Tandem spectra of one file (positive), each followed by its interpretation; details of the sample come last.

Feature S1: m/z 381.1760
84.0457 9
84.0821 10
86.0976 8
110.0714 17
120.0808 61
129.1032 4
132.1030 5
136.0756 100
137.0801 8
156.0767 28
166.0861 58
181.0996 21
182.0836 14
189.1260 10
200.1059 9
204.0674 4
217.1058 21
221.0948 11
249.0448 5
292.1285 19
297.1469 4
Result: Fragments with one fitting formula: 156.0767 C6H10N3O2+, 120.0808 C8H10N+, 110.0714 C5H8N3+. Often a marker: 120.0808 (phenylalanine immonium), 110.0714 (histidine immonium); isomers are possible. It comes off at 0.6 min.

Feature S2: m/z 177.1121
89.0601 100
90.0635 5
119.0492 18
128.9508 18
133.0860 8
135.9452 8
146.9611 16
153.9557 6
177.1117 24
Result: Tentative composition C8H17O4+. It comes off at 0.6 min.
Fragment ions: 89.0601 = C4H9O2+ loss of C4H8O2; 133.0860 = C6H13O3+ loss of C2H4O; 177.1117 = C8H17O4+ (precursor)

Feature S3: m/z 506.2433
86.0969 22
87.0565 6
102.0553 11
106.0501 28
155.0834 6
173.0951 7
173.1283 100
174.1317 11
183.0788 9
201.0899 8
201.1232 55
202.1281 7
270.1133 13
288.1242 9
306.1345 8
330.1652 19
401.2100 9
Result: Fragments with one fitting formula: 106.0501 C3H8NO3+, 102.0553 C4H8NO2+, 86.0969 C5H12N+. Often a marker: 86.0969 (leucine or isoleucine immonium); isomers are possible. It comes off at 0.6 min.

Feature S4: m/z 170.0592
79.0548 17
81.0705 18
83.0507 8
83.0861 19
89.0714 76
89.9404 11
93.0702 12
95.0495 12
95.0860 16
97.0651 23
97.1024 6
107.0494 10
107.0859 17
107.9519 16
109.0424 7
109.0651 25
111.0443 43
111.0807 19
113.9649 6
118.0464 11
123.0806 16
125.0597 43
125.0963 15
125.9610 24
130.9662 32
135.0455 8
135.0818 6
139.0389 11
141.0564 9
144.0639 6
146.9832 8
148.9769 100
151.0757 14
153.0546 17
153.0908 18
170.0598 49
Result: Tentative composition C11H8NO+. Another ion of the same compound would help confirm this. Some main peaks are unassigned, so the spectrum may be mixed. It comes off at 1.0 min.

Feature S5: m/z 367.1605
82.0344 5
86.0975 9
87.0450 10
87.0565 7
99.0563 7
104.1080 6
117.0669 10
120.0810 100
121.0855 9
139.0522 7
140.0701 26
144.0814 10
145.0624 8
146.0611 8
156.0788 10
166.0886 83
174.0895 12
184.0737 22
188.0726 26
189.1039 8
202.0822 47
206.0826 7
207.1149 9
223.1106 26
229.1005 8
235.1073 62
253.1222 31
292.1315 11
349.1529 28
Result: Fragments with one fitting formula: 144.0814 C10H10N+, 120.0810 C8H10N+. Often a marker: 120.0810 (phenylalanine immonium); isomers are possible. It comes off at 1.1 min.

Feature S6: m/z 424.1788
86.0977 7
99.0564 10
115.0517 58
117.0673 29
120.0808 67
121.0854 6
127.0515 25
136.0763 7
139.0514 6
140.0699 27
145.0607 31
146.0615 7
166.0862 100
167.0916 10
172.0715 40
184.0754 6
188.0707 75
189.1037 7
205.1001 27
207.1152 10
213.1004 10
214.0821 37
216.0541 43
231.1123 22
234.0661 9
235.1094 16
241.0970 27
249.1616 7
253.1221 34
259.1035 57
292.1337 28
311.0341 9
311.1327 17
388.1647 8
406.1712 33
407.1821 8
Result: Fragments with one fitting formula: 172.0715 C6H10N3O3+, 145.0607 C5H9N2O3+, 136.0763 C8H10NO+, 120.0808 C8H10N+. Often a marker: 120.0808 (phenylalanine immonium); isomers are possible. It comes off at 1.1 min.

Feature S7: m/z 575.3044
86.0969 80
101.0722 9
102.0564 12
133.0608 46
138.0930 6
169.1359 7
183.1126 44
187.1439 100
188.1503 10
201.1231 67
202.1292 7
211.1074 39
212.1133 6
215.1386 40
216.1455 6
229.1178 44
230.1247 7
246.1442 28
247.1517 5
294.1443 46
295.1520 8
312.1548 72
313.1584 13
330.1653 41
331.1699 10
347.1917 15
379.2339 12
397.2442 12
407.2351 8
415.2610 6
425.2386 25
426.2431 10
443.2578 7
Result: Tentative composition C24H43N6O10+. It comes off at 1.6 min.
Fragment ions: 86.0969 = C5H12N+; 133.0608 = C4H9N2O3+; 183.1126 = C9H15N2O2+; 187.1439 = C9H19N2O2+; 188.1503 = C7H18N5O+; 201.1231 = C9H17N2O3+; 211.1074 = C10H15N2O3+; 215.1386 = C10H19N2O3+; 216.1455 = C8H18N5O2+; 229.1178 = C10H17N2O4+; 230.1247 = C8H16N5O3+; 246.1442 = C10H20N3O4+; 247.1517 = C8H19N6O3+; 294.1443 = C14H20N3O4+; 295.1520 = C12H19N6O3+; 312.1548 = C14H22N3O5+; 330.1653 = C14H24N3O6+; 347.1917 = C14H27N4O6+

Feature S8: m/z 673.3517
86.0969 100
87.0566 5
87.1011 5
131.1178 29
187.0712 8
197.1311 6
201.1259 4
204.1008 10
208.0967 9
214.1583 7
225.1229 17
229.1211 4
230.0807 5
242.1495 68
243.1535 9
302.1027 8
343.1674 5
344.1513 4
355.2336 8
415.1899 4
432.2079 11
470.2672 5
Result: Fragments with one fitting formula: 131.1178 C6H15N2O+, 86.0969 C5H12N+. Often a marker: 86.0969 (leucine or isoleucine immonium); isomers are possible. It comes off at 2.0 min.

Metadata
Listed for the study as a whole: Homo sapiens, environmental samples
Instrument: Orbitrap (Q-Exactive)
Study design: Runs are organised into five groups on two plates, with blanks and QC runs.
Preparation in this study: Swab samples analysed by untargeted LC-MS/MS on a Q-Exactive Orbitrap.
Sample: material: swab
